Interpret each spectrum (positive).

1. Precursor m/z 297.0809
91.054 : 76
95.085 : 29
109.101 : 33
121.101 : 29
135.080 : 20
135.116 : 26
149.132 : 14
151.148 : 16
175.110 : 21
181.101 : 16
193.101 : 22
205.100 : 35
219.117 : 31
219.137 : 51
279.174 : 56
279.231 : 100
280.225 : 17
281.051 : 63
Small ions: 135.080 C9H11O+, 95.085 C7H11+, 91.054 C7H7+. No confident formula. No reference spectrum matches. Elutes at 990 s.

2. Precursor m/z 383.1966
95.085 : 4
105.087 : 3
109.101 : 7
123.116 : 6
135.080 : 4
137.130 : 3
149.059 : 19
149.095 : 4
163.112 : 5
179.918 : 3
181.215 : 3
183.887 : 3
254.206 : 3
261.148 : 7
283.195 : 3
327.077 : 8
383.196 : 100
Small ions: 163.112 C11H15O+, 123.116 C9H15+, 109.101 C8H13+, 95.085 C7H11+. No confident formula. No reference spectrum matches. Elutes at 980 s.

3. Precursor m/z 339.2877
95.085 : 10 = C7H11+
97.101 : 7 = C7H13+
99.091 : 4
109.101 : 11 = C8H13+
111.116 : 4 = C8H15+
121.101 : 10 = C9H13+
123.116 : 6 = C9H15+
135.117 : 8 = C10H15+
140.143 : 4
149.059 : 3
149.132 : 6 = C11H17+
151.148 : 3 = C11H19+
217.122 : 8
247.241 : 4 = C18H31+
265.252 : 5 = C18H33O+
283.145 : 27
321.278 : 6 = C21H37O2+
339.288 : 100 = C21H39O3+ (precursor)
Ion formula C21H39O3+; adduct and structure open. Elutes at 973 s.

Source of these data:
Source: Homo sapiens
Mass spectrometer: LTQ Orbitrap Velos
Material: Calu-3 2B4 cells
Treatment: MERS-CoV delta35 mutant infection
Method: lipidomics, positive mode
Time: 0 hours
Title: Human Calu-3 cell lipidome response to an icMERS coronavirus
